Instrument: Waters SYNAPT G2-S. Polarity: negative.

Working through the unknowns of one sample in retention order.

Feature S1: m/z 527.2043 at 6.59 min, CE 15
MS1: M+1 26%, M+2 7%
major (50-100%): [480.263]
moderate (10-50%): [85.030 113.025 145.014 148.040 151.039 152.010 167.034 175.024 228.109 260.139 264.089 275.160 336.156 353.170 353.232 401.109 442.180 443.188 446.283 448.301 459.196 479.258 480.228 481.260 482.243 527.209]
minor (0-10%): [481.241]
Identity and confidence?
No formula scored well. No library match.

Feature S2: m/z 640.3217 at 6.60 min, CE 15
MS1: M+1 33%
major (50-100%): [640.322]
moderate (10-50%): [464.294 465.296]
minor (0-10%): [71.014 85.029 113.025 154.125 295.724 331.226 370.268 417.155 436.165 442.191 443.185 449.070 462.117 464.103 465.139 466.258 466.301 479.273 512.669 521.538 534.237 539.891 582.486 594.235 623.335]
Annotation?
Losses from the precursor: C6H8O6 to 464.294. No formula scored well. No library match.

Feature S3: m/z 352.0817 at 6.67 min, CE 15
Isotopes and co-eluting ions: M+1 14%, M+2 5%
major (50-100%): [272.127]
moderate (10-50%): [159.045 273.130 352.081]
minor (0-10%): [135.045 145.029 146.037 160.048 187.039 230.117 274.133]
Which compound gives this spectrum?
Losses from the precursor: SO3 to 272.127. Ranked ion formulas (unconfirmed): C11H18N3O8S-, score 0.36. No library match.

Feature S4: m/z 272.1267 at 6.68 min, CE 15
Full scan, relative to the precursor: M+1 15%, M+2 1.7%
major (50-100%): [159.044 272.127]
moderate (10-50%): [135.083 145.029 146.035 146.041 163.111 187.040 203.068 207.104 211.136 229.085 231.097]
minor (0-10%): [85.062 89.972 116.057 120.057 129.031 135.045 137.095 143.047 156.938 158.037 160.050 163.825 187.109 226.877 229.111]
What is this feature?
Ion C16H18NO3-, likely [M-H]- of C16H19NO3; structure open. A better scan would help confirm this.
Candidates for C16H19NO3 [M-H]-, with the chance of each: O=C(C=CC=Cc1ccc(O)c(O)c1)N1CCCCC1 (24%) | none of these (76%)

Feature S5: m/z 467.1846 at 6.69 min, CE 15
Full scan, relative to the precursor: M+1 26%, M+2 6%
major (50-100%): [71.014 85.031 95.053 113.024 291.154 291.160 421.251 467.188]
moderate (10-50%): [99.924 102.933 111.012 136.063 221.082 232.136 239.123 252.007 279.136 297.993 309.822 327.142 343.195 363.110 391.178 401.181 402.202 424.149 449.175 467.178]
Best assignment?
Losses from the precursor: H2O to 449.175, C6H8O6 to 291.154. No formula scored well. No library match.

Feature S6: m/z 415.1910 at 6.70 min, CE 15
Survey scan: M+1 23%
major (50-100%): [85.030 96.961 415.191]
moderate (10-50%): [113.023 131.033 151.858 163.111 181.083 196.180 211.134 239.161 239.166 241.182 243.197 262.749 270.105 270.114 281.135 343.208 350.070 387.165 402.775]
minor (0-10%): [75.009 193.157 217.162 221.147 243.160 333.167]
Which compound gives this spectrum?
Losses from the precursor: C6H8O6 to 239.161. No formula scored well. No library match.

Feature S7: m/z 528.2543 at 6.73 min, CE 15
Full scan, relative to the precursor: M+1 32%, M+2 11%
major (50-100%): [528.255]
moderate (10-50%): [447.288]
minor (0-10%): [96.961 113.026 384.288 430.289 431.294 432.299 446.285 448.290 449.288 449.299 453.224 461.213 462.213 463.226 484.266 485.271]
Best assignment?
Losses from the precursor: CO2 to 484.266, C2H5NO2 to 453.224. No formula scored well. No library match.

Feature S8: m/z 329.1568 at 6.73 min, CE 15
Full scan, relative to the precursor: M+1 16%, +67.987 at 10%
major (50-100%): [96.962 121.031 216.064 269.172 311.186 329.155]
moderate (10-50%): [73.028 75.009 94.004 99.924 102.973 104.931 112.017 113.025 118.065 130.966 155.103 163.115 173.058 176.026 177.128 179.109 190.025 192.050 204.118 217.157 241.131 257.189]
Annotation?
No formula scored well. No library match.

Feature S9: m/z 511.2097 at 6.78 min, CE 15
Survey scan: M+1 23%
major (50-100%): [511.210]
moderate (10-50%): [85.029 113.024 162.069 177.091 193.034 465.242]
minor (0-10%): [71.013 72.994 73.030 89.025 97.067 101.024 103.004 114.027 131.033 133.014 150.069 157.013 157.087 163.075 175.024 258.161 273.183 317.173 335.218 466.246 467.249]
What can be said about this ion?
No formula scored well. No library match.

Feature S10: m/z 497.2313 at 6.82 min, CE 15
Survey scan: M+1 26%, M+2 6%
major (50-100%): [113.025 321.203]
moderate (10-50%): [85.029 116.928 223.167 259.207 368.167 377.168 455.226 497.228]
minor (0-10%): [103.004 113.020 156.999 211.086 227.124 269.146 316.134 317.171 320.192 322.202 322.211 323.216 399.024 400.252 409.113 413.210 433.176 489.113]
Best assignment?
Losses from the precursor: C6H8O6 to 321.203. Ranked ion formulas (unconfirmed): C24H37N2O7S-, score 0.13. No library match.

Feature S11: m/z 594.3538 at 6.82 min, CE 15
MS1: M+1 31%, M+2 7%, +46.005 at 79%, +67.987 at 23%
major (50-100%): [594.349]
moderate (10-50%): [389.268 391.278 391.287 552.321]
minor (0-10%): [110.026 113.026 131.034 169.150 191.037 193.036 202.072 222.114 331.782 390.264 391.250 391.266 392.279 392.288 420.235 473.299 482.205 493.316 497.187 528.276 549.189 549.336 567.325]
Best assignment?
Losses from the precursor: CH3NO to 549.336, C8H13NO5 to 391.278. No formula scored well. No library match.

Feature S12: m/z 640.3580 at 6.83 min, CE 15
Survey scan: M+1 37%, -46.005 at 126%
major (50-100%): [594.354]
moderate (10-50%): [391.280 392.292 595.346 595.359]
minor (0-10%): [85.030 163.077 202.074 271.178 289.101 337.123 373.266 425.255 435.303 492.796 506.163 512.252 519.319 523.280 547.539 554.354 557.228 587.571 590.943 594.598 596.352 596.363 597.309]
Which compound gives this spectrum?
Losses from the precursor: CH2O2 to 594.354. No formula scored well. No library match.

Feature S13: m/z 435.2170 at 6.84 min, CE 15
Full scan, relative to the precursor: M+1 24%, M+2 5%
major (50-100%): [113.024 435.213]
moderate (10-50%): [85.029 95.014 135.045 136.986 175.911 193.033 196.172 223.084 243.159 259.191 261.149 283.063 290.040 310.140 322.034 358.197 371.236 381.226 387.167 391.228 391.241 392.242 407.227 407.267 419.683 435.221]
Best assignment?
Losses from the precursor: CO2 to 391.228. No formula scored well. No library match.

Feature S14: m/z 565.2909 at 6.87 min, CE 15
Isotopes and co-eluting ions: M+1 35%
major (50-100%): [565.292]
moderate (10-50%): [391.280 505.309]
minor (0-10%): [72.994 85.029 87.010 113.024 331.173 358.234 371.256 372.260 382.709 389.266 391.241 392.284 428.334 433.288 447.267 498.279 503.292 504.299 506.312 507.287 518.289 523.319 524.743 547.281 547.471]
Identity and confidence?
Losses from the precursor: H2O to 547.281. Ranked ion formulas (unconfirmed): C32H41N2O7-, score 0.60. Top candidate: [M-H]- of C32H42N2O7. If C32H41N2O7-: assigned ions: 503.292 C31H39N2O4-, 433.288 C28H37N2O2-, 113.024 C5H5O3-, 85.029 C4H5O2-. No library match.

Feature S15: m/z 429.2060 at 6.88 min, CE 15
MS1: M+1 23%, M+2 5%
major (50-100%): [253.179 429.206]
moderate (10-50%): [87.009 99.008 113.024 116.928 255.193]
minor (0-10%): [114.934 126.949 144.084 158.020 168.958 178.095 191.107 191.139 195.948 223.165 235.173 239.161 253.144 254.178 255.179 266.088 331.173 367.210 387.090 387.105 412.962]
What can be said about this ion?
No formula scored well. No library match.

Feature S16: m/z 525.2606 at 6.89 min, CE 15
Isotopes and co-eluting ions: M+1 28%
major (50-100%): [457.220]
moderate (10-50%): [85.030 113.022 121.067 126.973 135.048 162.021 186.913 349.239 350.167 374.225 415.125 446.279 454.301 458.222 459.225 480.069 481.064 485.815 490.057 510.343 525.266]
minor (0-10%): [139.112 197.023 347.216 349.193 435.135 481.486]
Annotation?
No formula scored well. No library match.

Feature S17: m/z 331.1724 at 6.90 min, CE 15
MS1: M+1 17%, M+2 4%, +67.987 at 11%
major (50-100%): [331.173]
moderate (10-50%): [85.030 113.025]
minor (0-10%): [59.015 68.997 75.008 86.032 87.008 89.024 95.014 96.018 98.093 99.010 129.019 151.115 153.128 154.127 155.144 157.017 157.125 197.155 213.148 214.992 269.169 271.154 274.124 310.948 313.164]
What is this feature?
Losses from the precursor: H2O to 313.164, C2H4O2 to 271.154. No formula scored well. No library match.

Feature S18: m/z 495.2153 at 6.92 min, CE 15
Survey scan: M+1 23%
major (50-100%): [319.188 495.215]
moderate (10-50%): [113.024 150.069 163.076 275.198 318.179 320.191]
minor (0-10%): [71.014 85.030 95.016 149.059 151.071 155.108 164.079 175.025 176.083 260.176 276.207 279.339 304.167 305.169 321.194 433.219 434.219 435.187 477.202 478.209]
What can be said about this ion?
Ranked ion formulas (unconfirmed): C27H31N2O7-, score 0.44; C24H35N2O7S-, score 0.23. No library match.

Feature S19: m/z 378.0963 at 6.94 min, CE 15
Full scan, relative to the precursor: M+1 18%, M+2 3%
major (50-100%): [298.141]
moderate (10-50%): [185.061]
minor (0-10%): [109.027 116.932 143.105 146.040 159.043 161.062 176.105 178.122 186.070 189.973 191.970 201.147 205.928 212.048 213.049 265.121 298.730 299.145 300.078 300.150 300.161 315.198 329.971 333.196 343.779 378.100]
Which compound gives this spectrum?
Losses from the precursor: SO3 to 298.141. Ranked ion formulas (unconfirmed): C13H20N3O8S-, score 0.16. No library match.
